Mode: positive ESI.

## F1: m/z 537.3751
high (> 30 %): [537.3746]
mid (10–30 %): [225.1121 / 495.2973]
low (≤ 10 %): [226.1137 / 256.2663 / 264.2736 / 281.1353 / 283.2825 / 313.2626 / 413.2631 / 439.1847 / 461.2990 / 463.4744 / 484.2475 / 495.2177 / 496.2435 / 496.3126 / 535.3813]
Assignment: Composition C29H54NaO7+; not identified further. A better scan would help confirm this. Observed at 494 s.

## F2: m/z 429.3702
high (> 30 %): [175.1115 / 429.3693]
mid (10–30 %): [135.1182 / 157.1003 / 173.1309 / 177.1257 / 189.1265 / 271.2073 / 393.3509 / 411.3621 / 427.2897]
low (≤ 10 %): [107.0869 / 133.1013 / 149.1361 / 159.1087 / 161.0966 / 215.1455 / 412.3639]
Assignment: Composition C29H49O2+; not identified further. Observed at 503 s.

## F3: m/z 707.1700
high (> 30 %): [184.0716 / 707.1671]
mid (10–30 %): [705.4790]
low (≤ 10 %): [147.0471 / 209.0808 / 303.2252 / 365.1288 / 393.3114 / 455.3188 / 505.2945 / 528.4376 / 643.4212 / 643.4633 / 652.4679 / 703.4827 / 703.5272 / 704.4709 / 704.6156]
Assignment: Likely siloxane background ion. A better scan would help confirm this. Confidence 0.93. Observed at 513 s.

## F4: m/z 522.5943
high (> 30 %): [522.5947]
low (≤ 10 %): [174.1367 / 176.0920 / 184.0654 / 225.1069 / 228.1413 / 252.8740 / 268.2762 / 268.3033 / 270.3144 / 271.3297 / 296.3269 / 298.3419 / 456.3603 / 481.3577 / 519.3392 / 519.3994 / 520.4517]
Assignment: Ion formula probably C36H76N+. Observed at 514 s.

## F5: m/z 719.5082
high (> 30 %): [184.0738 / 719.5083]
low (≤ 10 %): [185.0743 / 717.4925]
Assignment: A weak lead: SM 36:7;O2, C41H71N2O6P, [M+H]+. Confidence 0.59. Observed at 520 s.
Peak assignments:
  m/z 719.5083 C41H72N2O6P+ (precursor)
  m/z 184.0738 C5H15NO4P+

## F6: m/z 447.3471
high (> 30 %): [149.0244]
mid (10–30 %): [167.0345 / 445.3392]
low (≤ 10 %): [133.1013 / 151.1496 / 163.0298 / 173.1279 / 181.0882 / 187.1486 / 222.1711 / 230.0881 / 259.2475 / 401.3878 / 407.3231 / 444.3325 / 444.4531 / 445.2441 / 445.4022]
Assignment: Likely formula C28H46O4 ([M+H]+, ion C28H47O4+). Observed at 524 s.

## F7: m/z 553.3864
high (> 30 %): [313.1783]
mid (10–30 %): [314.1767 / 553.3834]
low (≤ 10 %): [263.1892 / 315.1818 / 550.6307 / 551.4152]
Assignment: Ion formula probably C30H58NaO5S+. Another ion of the same compound would help confirm this. Observed at 529 s.

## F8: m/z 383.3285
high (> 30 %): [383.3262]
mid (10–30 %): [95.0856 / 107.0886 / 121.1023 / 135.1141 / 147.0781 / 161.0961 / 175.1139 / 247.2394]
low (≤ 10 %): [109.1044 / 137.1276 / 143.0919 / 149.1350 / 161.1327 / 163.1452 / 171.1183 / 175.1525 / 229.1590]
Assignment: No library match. Formula: undetermined. Low-mass fragments fit 161.1327 C12H17+, 143.0919 C5H11N4O+, 95.0856 C7H11+. Observed at 544 s.

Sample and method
Source given for the study: animalia
Acquired on: maXis
Preparation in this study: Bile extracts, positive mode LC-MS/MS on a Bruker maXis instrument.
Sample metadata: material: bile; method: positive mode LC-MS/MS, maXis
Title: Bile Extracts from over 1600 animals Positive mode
Keywords: Bile Acids, Animals, Bile Salts
